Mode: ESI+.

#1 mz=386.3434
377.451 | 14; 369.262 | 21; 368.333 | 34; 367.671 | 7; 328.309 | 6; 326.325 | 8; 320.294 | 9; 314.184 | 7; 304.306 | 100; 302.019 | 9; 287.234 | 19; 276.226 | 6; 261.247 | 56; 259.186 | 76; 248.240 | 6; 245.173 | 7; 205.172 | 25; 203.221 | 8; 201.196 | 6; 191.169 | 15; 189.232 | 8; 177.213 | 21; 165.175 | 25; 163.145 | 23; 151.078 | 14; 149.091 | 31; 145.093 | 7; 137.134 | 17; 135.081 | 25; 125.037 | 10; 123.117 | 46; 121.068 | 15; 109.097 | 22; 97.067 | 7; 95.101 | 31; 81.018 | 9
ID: Precursor loses H2O to 368.333. By mass alone: 163.145 C7H19N2O2+, 135.081 C9H11O+, 123.117 C9H15+. tR 756 s.

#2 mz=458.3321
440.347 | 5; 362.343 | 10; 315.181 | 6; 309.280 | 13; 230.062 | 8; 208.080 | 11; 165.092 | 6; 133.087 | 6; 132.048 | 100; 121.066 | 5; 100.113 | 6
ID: By mass alone: 165.092 C10H13O2+, 133.087 C6H13O3+, 121.066 C8H9O+, 100.113 C6H14N+. Ranked ion formulas (unconfirmed): C25H48NO4S+ (score 0.25, explains 85%). tR 756 s.

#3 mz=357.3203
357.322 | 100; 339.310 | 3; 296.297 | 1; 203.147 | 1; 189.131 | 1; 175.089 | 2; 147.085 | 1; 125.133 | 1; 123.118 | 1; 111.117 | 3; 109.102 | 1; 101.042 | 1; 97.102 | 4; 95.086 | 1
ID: Precursor loses H2O to 339.310. Ranked ion formulas (unconfirmed): C22H45OS+ (score 0.57, explains 84%). If right, neutral C22H44OS, [M+H]+. If C22H45OS+: main product ions: 339.310 C22H43S+, 203.147 C11H23OS+, 189.131 C10H21OS+, 147.085 C7H15OS+, 125.133 C9H17+, 123.118 C9H15+, 111.117 C8H15+, 109.102 C8H13+, 101.042 C5H9S+, 97.102 C7H13+, 95.086 C7H11+. tR 757 s.

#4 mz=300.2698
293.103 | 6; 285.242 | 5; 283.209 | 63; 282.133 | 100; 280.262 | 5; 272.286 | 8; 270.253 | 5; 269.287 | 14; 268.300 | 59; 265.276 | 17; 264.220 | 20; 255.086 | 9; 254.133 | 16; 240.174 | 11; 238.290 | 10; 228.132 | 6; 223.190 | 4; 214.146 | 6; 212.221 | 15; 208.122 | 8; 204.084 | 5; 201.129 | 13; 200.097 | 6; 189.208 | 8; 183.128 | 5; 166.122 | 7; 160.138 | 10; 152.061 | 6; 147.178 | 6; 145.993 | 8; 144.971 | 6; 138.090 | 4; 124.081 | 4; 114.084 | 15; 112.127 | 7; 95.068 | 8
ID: Ion formula probably C21H34N+. This scan alone may not settle the call. Some main peaks are unassigned, so the spectrum may be mixed. tR 758 s.

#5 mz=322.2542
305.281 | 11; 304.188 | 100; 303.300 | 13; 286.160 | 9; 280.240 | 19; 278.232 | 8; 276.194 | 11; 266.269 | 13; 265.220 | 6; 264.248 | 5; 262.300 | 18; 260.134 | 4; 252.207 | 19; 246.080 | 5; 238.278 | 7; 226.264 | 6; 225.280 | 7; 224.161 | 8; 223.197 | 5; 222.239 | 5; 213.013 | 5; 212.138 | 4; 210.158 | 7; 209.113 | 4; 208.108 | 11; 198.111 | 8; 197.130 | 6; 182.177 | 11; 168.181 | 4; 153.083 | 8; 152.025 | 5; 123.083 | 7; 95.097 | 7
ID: Ion formula C23H32N+; adduct and structure open. This scan alone may not settle the call. Some main peaks are unassigned, so the spectrum may be mixed. tR 759 s.

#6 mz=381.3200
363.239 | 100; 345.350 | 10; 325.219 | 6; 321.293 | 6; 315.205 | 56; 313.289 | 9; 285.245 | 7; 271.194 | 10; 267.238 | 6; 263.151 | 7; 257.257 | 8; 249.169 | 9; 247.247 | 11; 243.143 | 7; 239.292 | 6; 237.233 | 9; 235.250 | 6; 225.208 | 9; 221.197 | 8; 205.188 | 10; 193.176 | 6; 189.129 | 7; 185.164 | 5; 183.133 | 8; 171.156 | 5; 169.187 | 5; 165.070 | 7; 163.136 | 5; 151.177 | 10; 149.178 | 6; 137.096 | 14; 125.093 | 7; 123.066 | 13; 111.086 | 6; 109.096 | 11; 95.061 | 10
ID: By mass alone: 123.066 C4H11O4+, 95.061 C5H7N2+. tR 760 s.

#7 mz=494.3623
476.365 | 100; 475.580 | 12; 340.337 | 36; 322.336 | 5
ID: Ion formula C25H53NO6P+; adduct and structure open. This scan alone may not settle the call. Some main peaks are unassigned, so the spectrum may be mixed. tR 760 s.

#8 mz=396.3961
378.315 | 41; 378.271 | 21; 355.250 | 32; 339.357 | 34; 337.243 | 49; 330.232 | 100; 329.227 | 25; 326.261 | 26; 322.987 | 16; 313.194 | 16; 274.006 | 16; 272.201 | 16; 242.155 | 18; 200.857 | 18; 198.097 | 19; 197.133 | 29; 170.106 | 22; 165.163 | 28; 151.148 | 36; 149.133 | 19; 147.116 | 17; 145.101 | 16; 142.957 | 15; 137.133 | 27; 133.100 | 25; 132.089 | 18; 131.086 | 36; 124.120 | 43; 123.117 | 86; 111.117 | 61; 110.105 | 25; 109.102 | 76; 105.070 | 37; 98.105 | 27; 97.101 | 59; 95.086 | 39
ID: By mass alone: 151.148 C11H19+, 149.133 C11H17+, 137.133 C10H17+, 131.086 C10H11+, 123.117 C9H15+, 111.117 C8H15+, 109.102 C8H13+, 105.070 C8H9+, 97.101 C7H13+, 95.086 C7H11+. tR 762 s.

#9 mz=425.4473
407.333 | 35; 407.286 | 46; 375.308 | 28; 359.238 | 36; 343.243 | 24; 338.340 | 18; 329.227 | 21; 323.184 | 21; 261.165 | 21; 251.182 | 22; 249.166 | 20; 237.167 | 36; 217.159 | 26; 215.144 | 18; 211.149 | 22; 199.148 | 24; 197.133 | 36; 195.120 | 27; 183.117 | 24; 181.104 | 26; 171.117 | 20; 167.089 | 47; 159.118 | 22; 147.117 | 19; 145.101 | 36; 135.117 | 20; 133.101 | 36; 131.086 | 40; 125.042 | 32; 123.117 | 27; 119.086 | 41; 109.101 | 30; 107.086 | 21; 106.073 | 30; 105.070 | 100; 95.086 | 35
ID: Ion formula probably C27H57N2O+. This scan alone may not settle the call. tR 765 s.

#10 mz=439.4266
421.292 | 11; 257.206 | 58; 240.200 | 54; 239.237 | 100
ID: Ion formula C27H55N2O2+; adduct and structure open. This scan alone may not settle the call. Some main peaks are unassigned, so the spectrum may be mixed. tR 767 s.

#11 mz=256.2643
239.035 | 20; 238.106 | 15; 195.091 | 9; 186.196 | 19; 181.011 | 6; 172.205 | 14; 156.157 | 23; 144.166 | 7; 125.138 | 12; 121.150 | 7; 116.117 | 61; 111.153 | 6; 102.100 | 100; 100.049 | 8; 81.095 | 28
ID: Ion formula probably C16H34NO+. This scan alone may not settle the call. Some main peaks are unassigned, so the spectrum may be mixed. tR 770 s.

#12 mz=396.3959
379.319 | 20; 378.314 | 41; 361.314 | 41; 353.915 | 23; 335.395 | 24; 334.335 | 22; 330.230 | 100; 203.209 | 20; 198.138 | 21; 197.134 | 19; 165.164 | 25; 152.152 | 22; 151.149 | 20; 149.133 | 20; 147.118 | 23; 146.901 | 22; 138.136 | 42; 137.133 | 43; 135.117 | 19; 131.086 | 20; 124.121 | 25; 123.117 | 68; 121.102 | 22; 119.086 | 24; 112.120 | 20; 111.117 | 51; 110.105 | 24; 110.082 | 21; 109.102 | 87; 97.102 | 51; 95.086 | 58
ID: By mass alone: 165.164 C12H21+, 151.149 C11H19+, 149.133 C11H17+, 147.118 C11H15+, 137.133 C10H17+, 135.117 C10H15+, 131.086 C10H11+, 123.117 C9H15+, 121.102 C9H13+, 119.086 C9H11+, 111.117 C8H15+, 109.102 C8H13+, 97.102 C7H13+, 95.086 C7H11+. tR 770 s.

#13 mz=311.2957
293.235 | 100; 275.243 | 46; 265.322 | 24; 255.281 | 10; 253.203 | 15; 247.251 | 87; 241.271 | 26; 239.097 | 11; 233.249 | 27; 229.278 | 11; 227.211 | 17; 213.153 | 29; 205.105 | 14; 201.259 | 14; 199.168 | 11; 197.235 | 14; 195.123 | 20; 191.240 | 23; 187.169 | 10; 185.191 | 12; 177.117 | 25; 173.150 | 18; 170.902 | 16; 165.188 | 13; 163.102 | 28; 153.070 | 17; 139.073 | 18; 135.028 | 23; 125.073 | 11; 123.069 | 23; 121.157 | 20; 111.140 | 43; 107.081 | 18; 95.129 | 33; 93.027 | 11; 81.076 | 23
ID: Ion formula probably C20H39O2+. This scan alone may not settle the call. Some main peaks are unassigned, so the spectrum may be mixed. tR 771 s.

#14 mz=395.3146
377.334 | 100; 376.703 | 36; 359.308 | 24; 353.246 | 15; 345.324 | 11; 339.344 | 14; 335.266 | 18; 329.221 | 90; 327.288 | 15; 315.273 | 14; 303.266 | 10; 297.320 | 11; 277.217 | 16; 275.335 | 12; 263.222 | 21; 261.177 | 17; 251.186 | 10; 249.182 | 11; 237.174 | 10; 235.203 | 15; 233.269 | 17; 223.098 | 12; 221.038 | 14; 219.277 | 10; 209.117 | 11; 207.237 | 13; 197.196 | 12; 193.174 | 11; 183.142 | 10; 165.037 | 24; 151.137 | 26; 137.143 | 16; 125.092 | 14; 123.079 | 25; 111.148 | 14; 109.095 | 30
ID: Ion formula C22H44NaO4+; adduct and structure open. Another ion of the same compound would help confirm this. Some main peaks are unassigned, so the spectrum may be mixed. tR 772 s.

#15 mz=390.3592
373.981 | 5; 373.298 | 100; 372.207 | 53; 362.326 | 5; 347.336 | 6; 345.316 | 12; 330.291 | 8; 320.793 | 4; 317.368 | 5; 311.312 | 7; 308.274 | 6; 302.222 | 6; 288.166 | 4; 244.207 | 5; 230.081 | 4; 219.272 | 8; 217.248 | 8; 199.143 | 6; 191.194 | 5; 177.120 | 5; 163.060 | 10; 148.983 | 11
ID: Ion formula probably C22H48NO4+. Another ion of the same compound would help confirm this. Some main peaks are unassigned, so the spectrum may be mixed. tR 773 s.

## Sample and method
Sample origin: Homo sapiens
Acquired on: LTQ Orbitrap Velos
Study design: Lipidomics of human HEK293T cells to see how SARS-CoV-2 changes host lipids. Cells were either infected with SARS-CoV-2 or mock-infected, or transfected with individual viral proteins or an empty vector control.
Material: cells
Treatment: SARS-CoV-2 infection (USA-WA1/2020)
Strain: HEK293T-ACE2
Time: 24 h
Data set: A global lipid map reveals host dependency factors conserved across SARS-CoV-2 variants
